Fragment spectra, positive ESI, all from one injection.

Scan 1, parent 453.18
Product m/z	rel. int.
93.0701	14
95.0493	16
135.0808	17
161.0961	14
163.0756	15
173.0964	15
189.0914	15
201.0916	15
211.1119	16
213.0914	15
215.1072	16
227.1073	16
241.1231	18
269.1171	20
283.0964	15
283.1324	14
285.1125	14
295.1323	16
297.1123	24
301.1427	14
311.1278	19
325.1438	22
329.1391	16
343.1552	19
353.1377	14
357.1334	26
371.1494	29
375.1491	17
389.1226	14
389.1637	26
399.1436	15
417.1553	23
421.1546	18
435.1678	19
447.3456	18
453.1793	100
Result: Likely metal adduct ion. Confidence 0.55. Retention 5.0 min.

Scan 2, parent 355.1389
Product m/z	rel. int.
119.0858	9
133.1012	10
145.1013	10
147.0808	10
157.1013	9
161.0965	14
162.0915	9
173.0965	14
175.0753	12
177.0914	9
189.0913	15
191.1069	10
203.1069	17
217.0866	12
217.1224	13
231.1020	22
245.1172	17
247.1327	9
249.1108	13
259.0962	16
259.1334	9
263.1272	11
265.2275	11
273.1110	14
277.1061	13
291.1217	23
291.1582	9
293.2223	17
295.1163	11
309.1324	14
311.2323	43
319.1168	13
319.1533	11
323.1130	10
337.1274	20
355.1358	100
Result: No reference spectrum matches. No formula scored well. Low-mass fragments fit 119.0858 C9H11+. Retention 5.0 min.

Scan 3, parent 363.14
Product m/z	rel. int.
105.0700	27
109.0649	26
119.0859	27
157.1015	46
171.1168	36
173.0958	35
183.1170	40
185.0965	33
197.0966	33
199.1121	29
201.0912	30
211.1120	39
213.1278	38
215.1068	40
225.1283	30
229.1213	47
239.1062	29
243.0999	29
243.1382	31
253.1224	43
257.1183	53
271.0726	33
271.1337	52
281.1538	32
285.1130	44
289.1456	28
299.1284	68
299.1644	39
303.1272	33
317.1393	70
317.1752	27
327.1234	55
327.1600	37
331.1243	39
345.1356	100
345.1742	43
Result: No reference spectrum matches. No formula scored well. Low-mass fragments fit 119.0859 C9H11+, 109.0649 C7H9O+, 105.0700 C8H9+. Retention 5.1 min.

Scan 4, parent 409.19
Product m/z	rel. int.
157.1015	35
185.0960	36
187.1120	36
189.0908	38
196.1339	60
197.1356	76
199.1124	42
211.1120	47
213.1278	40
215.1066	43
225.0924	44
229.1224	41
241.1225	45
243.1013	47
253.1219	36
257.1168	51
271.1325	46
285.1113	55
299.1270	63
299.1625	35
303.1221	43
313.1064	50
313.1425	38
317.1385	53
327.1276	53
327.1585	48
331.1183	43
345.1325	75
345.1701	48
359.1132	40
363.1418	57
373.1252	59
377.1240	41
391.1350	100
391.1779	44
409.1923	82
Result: Reads as calcium adduct ion (CaC17H36NO5Cl+). This scan alone may not settle the call. Confidence 0.70. Retention 5.1 min.

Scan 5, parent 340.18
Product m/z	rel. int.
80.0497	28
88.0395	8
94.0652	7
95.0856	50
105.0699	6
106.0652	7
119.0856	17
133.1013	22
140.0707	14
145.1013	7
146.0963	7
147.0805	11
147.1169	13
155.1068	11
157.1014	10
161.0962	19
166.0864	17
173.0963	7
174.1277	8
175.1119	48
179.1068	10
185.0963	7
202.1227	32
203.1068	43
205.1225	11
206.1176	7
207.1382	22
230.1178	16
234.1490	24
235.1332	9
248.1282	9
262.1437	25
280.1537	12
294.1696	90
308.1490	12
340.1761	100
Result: Reads as calcium adduct ion (CaC16H30NO4+). Confidence 0.54. Retention 5.1 min.

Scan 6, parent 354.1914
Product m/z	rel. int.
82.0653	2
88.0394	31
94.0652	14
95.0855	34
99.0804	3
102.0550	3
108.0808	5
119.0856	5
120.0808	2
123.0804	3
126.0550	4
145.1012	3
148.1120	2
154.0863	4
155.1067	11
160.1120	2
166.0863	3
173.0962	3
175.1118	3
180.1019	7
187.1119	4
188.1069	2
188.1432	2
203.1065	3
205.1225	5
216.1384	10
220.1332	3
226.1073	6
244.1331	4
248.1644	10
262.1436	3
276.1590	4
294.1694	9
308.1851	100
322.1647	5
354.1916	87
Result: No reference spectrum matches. No formula scored well. Low-mass fragments fit 155.1067 C9H15O2+, 108.0808 C7H10N+, 95.0855 C7H11+, 94.0652 C6H8N+, 88.0394 C3H6NO2+. Retention 5.2 min.

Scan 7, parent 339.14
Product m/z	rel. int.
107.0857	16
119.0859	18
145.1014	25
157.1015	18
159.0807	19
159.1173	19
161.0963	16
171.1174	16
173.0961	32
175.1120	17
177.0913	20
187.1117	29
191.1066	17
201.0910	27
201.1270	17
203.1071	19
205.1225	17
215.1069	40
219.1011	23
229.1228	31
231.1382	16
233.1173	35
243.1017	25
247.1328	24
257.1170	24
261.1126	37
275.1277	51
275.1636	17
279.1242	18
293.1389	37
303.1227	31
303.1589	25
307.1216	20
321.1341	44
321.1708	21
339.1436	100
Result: Reads as calcium adduct ion (CaC17H28O2Cl+). Confidence 0.53. Retention 5.2 min.

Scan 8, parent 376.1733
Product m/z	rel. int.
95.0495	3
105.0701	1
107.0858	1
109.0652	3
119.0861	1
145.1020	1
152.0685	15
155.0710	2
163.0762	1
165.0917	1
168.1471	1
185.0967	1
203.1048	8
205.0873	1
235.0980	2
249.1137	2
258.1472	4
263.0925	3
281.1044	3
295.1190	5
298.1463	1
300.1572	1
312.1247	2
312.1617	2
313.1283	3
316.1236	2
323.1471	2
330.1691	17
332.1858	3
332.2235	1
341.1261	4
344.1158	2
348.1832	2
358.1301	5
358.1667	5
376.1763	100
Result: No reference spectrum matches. No formula scored well. Low-mass fragments fit 165.0917 C10H13O2+, 155.0710 C8H11O3+, 119.0861 C9H11+, 109.0652 C7H9O+, 107.0858 C8H11+, 105.0701 C8H9+, 95.0495 C6H7O+. Retention 5.2 min.

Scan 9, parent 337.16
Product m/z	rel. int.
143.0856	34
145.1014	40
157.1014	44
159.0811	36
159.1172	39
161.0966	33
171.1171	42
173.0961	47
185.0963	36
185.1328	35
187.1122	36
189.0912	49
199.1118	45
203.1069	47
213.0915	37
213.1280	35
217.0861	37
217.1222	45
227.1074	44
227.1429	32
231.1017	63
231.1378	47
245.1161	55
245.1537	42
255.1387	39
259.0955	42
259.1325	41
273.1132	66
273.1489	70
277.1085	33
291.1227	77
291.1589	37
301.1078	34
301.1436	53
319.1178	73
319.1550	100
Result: Reads as calcium adduct ion (CaC13H31NO4S+). Confidence 0.70. Retention 5.2 min.

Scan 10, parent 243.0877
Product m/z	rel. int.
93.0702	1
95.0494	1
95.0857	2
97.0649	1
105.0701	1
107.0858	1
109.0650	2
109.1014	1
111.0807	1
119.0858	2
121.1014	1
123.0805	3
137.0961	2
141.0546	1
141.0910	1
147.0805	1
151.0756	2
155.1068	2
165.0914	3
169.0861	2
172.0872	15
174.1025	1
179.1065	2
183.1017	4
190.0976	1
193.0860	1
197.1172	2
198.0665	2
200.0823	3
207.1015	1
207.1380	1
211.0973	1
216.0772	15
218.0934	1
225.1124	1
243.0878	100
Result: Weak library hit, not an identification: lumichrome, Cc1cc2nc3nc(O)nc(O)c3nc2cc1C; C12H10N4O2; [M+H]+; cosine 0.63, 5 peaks. No formula scored well. Low-mass fragments fit 172.0872 C10H10N3+, 165.0914 C10H13O2+, 155.1068 C9H15O2+, 151.0756 C9H11O2+, 141.0910 C8H13O2+, 141.0546 C7H9O3+, 137.0961 C9H13O+, 123.0805 C8H11O+, 121.1014 C9H13+, 119.0858 C9H11+, 111.0807 C7H11O+, 109.1014 C8H13+, 109.0650 C7H9O+, 107.0858 C8H11+, 105.0701 C8H9+, 97.0649 C6H9O+, 95.0857 C7H11+, 95.0494 C6H7O+, 93.0702 C7H9+. Retention 5.2 min.

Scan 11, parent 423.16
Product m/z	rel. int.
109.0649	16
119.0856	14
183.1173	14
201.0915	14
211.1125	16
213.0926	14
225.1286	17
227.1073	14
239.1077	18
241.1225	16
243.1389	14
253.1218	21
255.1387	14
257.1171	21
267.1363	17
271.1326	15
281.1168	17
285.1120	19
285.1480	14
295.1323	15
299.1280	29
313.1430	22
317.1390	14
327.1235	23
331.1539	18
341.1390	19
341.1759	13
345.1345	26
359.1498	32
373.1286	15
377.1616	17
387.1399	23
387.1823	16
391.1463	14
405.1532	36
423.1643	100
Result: Reads as calcium adduct ion (CaC16H33NO7S+). Confidence 0.82. Retention 5.3 min.

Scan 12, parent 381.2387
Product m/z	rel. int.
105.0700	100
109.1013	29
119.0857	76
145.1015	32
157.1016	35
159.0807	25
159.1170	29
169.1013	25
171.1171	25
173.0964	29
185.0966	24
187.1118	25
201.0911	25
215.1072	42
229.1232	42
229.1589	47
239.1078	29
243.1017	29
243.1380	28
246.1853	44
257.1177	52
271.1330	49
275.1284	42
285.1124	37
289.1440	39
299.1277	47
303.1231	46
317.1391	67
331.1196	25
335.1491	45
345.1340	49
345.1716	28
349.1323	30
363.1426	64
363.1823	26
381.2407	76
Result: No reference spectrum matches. No formula scored well. Low-mass fragments fit 169.1013 C13H13+, 159.1170 C12H15+, 119.0857 C9H11+, 109.1013 C8H13+, 105.0700 C8H9+. Retention 5.3 min.

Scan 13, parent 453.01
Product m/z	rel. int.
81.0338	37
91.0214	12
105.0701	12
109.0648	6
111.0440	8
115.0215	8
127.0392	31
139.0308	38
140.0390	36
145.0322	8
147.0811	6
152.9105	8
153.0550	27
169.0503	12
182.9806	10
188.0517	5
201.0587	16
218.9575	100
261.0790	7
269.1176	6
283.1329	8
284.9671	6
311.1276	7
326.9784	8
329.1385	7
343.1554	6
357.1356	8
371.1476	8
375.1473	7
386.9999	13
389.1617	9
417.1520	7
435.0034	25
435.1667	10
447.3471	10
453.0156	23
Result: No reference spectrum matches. No formula scored well. Low-mass fragments fit 169.0503 C8H9O4+, 153.0550 C8H9O3+, 127.0392 C6H7O3+, 111.0440 C6H7O2+, 109.0648 C7H9O+, 105.0701 C8H9+, 81.0338 C5H5O+. Retention 5.4 min.

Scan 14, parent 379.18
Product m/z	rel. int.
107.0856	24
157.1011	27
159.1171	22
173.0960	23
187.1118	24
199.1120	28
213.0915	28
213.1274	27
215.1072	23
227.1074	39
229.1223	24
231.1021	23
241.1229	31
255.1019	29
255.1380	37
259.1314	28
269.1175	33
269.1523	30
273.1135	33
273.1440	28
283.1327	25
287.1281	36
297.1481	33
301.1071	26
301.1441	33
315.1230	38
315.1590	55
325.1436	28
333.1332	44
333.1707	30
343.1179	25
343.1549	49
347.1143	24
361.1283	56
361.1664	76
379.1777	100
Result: Reads as calcium adduct ion (CaC16H34NO4Cl+). Confidence 0.55. Retention 5.4 min.

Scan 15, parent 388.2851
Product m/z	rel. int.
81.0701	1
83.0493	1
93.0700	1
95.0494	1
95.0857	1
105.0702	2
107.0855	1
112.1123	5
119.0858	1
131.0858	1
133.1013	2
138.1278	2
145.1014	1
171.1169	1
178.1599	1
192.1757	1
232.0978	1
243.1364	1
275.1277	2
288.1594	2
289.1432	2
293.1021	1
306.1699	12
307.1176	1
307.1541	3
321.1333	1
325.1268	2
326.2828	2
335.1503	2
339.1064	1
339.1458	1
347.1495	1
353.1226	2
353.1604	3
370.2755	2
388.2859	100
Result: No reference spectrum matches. No formula scored well. Low-mass fragments fit 138.1278 C9H16N+, 131.0858 C10H11+, 119.0858 C9H11+, 112.1123 C7H14N+, 107.0855 C8H11+, 105.0702 C8H9+, 95.0857 C7H11+, 95.0494 C6H7O+, 93.0700 C7H9+, 83.0493 C5H7O+, 81.0701 C6H9+. Retention 5.4 min.

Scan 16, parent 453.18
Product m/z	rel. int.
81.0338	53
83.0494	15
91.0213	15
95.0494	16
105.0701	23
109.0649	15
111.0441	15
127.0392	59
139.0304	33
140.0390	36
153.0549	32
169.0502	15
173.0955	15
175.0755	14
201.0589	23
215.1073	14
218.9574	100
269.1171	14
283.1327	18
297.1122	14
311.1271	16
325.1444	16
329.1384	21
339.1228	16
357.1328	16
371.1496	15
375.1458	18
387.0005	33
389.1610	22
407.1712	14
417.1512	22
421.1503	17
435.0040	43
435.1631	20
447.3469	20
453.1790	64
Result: Reads as calcium adduct ion (CaC18H36NO7Cl+). Confidence 0.52. Retention 5.5 min.

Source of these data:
Source given for the study: environmental samples
Instrument: Q Exactive
Preparation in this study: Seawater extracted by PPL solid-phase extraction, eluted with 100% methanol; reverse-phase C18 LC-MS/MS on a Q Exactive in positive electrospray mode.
Latitude and longitude as deposited: 34.85 N, 121.48 W
Extract: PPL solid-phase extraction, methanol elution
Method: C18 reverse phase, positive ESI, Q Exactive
Material: seawater dissolved organic matter
Title: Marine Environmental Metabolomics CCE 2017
